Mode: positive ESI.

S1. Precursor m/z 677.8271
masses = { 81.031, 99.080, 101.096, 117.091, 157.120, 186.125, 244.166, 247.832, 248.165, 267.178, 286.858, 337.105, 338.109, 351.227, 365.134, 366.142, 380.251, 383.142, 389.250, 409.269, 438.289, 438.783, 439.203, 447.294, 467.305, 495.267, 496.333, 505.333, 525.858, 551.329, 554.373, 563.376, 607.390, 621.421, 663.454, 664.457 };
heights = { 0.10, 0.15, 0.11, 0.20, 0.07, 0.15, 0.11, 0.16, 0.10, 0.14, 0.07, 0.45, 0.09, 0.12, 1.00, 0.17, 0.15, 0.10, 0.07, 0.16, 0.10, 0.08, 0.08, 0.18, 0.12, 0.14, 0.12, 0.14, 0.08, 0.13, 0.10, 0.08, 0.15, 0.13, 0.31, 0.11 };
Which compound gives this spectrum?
Low-mass fragments fit 117.091 C6H13O2+, 101.096 C6H13O+, 99.080 C6H11O+. It comes off at 10.3 min.

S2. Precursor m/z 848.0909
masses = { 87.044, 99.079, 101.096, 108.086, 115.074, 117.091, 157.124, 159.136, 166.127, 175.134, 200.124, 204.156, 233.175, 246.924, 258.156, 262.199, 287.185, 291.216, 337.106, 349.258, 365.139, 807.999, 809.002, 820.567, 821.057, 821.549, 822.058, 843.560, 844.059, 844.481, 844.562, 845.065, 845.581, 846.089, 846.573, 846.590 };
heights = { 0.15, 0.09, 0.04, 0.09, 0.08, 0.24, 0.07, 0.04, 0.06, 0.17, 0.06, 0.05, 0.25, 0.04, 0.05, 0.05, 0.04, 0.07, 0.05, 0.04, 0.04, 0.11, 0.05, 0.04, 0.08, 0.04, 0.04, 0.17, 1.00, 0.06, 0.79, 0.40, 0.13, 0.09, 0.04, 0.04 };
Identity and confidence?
Low-mass fragments fit 117.091 C6H13O2+, 87.044 C4H7O2+. It comes off at 9.2 min.

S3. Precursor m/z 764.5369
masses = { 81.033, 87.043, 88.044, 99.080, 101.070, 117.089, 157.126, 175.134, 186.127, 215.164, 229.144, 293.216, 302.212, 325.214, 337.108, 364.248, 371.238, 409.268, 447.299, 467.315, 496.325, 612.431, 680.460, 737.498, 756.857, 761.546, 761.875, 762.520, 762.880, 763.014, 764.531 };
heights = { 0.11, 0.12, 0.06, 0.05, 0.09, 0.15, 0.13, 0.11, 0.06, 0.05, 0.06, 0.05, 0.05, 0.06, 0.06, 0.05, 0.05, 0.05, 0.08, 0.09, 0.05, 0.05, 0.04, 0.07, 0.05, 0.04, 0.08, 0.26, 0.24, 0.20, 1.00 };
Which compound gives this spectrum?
Low-mass fragments fit 101.070 C4H9N2O+, 99.080 C6H11O+. It comes off at 9.2 min.

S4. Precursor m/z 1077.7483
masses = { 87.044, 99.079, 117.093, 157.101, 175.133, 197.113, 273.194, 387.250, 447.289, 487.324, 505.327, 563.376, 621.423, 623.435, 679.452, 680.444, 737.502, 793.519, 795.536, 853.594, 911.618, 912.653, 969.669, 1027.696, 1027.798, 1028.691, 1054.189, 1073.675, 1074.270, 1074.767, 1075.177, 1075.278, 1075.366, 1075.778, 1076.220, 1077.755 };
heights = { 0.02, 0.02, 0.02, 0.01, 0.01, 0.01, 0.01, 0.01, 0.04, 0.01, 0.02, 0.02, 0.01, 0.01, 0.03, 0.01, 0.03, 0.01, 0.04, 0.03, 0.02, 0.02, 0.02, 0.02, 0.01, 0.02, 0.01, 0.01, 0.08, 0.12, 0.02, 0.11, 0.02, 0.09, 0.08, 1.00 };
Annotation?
Low-mass fragments fit 157.101 C12H13+, 87.044 C4H7O2+. It comes off at 11.0 min.

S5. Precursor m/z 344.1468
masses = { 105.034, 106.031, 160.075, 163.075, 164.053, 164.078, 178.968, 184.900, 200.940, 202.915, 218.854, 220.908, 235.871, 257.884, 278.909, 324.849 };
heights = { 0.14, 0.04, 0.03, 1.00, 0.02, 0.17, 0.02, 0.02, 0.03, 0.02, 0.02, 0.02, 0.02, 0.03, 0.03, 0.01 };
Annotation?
Tentative formulas, best first: C12H27NO8P+ 0.27. It comes off at 11.7 min.

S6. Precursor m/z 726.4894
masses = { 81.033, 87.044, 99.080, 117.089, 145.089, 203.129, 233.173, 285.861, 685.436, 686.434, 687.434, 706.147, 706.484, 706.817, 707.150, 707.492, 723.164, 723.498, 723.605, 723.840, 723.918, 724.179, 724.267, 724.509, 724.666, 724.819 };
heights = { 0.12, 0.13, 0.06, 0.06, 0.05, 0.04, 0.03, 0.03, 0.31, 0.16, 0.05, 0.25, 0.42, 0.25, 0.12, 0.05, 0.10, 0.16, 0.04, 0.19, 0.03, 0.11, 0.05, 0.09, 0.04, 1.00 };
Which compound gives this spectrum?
Mass differences fit HF to 706.484. Low-mass fragments fit 87.044 C4H7O2+. It comes off at 10.7 min.

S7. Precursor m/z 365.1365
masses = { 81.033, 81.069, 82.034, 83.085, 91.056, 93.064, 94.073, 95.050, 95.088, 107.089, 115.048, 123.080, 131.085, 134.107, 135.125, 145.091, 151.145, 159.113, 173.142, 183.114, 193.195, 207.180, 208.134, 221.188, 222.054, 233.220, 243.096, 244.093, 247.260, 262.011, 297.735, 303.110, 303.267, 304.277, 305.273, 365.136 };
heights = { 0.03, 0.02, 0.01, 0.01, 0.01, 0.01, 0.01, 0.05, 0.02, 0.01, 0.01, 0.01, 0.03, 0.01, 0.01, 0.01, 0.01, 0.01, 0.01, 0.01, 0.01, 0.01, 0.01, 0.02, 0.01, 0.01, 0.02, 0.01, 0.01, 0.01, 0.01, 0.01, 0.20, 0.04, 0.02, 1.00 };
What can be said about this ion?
Ion formula probably C20H22NaO5+. This scan alone may not settle the call. It comes off at 7.4 min.

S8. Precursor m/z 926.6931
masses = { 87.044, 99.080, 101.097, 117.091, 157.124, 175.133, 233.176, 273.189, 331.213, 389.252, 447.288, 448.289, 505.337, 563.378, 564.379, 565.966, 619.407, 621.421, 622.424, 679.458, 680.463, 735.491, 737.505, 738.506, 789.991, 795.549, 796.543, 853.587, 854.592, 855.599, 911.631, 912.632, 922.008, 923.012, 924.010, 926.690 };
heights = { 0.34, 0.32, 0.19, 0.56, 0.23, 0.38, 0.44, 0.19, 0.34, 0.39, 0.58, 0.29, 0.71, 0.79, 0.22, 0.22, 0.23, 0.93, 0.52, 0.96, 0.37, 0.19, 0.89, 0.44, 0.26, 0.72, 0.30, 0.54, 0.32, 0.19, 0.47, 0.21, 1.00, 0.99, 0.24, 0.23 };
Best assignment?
Low-mass fragments fit 117.091 C6H13O2+, 99.080 C6H11O+, 87.044 C4H7O2+. It comes off at 9.6 min.

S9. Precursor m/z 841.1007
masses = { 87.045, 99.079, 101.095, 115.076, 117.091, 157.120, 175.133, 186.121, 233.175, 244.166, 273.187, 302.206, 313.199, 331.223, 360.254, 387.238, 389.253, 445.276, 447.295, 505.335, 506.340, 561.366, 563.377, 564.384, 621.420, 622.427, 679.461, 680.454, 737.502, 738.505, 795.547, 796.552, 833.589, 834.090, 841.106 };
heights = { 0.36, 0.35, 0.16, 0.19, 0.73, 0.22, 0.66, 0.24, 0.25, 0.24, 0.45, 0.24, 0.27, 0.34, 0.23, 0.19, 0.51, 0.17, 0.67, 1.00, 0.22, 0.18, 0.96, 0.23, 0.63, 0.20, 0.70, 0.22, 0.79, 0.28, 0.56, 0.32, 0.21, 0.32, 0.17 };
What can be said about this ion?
Low-mass fragments fit 117.091 C6H13O2+, 115.076 C6H11O2+. It comes off at 9.0 min.

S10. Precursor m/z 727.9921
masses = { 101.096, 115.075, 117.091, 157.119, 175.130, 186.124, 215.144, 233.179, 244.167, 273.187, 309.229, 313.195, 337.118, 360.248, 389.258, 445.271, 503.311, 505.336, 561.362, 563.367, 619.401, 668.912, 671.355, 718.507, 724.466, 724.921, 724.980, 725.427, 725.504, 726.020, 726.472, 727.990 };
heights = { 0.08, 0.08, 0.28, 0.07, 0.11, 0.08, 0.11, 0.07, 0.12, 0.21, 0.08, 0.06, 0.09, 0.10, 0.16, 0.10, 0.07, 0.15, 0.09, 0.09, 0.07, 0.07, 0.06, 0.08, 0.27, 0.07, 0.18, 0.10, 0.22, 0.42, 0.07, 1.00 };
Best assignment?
Low-mass fragments fit 117.091 C6H13O2+, 101.096 C6H13O+. It comes off at 8.3 min.

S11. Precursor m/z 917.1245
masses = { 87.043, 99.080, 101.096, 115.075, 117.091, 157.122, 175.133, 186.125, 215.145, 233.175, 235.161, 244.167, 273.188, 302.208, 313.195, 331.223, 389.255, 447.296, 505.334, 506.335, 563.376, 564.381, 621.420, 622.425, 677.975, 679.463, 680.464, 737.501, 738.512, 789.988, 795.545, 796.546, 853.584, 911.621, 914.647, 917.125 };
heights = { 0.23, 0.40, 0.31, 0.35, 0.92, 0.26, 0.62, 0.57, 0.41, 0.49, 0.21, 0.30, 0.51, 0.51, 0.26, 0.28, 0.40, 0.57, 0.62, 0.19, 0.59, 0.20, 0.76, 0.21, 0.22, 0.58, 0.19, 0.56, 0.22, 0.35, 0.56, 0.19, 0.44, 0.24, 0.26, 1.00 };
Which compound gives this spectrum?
Low-mass fragments fit 157.122 C9H17O2+, 117.091 C6H13O2+, 115.075 C6H11O2+, 101.096 C6H13O+, 99.080 C6H11O+, 87.043 C4H7O2+. It comes off at 9.6 min.

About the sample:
Species: Homo sapiens
Instrument: maXis
This injection: material: feces
Project: Danone fermentation study
Tags: fecal, fermentation, fermented foods
